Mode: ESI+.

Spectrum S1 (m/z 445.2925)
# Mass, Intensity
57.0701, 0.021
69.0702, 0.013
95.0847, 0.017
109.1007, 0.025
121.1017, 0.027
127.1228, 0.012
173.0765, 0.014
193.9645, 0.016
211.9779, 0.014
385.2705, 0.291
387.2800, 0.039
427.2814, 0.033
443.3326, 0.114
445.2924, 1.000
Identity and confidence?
Best ion formula, uncertain: C27H41O5+. tR 9.0 min.

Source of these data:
Sample origin: Taonia atomaria
Instrument: LCMS-qTOF
Preparation in this study: Algal surface extracted for 5 seconds with methanol; analysed by LC-qTOF mass spectrometry.
Study design: Surface metabolites of the brown alga Taonia atomaria were extracted by a brief methanol rinse and profiled by LC-MS as part of the COHESION project.
Run details: extract: methanol, 5 s surface rinse; material: algal surface extract
Project: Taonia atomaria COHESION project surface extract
